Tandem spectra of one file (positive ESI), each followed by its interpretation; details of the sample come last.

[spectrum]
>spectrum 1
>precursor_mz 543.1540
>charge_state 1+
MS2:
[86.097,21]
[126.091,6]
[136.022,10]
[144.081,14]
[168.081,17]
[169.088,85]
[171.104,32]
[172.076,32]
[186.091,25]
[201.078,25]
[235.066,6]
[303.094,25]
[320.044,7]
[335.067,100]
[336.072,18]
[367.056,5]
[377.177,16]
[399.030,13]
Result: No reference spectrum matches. Formula: undetermined. Low-mass fragments fit 144.081 C10H10N+, 126.091 C7H12NO+, 86.097 C5H12N+. RT 15.0 min.

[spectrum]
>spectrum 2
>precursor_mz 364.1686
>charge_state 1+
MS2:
[84.081,20] "C5H10N+"
[86.097,100] "C5H12N+"
[113.107,20] "C6H13N2+"
[128.107,12] "C7H14NO+"
[168.080,10]
[169.088,25] "C12H11N+•"
[170.096,69] "C12H12N+"
[171.104,63] "C12H13N+•"
[172.075,11] "C11H10NO+"
[172.108,16]
[174.091,22] "C11H12NO+"
[186.091,55] "C12H12NO+"
[187.094,14]
[220.990,20]
[234.059,13] "C12H12NO2S+"
[252.068,41] "C12H14NO3S+"
[323.105,19]
[364.168,16] "precursor"
Result: [M+H]+ of C18H25N3O3S; a weak lead is CN(C)c1cccc2c(S(=O)(=O)NCCCCCC(N)=O)cccc12 or something close to it. Confidence 0.51. RT 15.0 min.

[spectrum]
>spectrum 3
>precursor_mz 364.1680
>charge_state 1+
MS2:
[69.070,3]
[72.045,3]
[84.081,4] "C5H10N+"
[86.097,98] "C5H12N+"
[113.107,23] "C6H13N2+"
[128.107,3]
[145.133,4]
[146.096,4] "C10H12N+"
[170.096,100] "C12H12N+"
[171.103,17]
[174.091,33] "C11H12NO+"
[186.091,10] "C12H12NO+"
[202.086,8] "C12H12NO2+"
[234.058,17] "C12H12NO2S+"
[252.069,51] "C12H14NO3S+"
[253.072,4]
[336.174,4] "C17H26N3O2S+"
[364.168,10] "precursor"
Result: [M+H]+ of C18H25N3O3S; a weak lead is CN(C)c1cccc2c(S(=O)(=O)NCCCCCC(N)=O)cccc12 or something close to it. Confidence 0.51. RT 15.0 min.

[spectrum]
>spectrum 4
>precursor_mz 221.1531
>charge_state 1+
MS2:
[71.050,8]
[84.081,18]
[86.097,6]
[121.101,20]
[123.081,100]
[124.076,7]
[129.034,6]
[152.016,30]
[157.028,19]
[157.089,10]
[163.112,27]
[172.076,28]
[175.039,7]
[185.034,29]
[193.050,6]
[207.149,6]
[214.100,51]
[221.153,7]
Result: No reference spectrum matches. Formula: undetermined. Low-mass fragments fit 123.081 C8H11O+, 121.101 C9H13+, 86.097 C5H12N+, 84.081 C5H10N+, 71.050 C4H7O+. Commonly read as 84.081 (lysine or pipecolate immonium), though other structures fit. RT 15.0 min.

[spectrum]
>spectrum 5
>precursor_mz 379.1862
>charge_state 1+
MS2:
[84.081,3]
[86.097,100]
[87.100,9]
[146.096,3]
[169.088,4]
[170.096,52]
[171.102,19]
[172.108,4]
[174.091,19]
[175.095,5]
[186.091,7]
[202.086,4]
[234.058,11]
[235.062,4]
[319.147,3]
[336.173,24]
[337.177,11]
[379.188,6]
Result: Ion C19H28N3O3S+, likely [M+H]+ of C19H27N3O3S; structure open. Likely class: Naphthalenes. The selected precursor is its M+1 isotope peak. Confidence 0.85. RT 15.0 min.

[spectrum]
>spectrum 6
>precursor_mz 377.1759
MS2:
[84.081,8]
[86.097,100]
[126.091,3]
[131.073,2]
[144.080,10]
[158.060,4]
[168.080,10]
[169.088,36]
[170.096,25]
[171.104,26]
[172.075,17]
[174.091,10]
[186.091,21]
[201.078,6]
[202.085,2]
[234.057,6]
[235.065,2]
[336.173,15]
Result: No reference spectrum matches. Formula: undetermined. Low-mass fragments fit 144.080 C10H10N+, 86.097 C5H12N+, 84.081 C5H10N+. RT 15.0 min.

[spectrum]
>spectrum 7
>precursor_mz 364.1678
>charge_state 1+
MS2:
[84.081,6] "C5H10N+"
[86.097,100] "C5H12N+"
[113.107,32] "C6H13N2+"
[136.050,3]
[146.097,3]
[169.089,8]
[170.096,79] "C12H12N+"
[171.104,35] "C12H13N+•"
[172.107,3]
[174.091,36] "C11H12NO+"
[186.091,25] "C12H12NO+"
[202.086,10] "C12H12NO2+"
[220.990,3]
[234.057,14]
[252.069,57] "C12H14NO3S+"
[323.105,3]
[336.172,10]
[364.168,25] "precursor"
Result: [M+H]+ of C18H25N3O3S; a weak lead is CN(C)c1cccc2c(S(=O)(=O)NCCCCCC(N)=O)cccc12 or something close to it. Confidence 0.51. RT 15.0 min.

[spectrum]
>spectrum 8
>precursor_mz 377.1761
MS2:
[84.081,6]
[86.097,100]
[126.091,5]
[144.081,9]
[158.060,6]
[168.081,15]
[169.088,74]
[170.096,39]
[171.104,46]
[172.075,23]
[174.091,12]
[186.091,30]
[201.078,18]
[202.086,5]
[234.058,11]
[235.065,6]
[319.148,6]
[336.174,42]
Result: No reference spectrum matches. Formula: undetermined. Low-mass fragments fit 170.096 C12H12N+, 144.081 C10H10N+, 86.097 C5H12N+, 84.081 C5H10N+. RT 15.0 min.

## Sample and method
Source given for the study: environmental samples
Method: carboxylic derivatization
Title: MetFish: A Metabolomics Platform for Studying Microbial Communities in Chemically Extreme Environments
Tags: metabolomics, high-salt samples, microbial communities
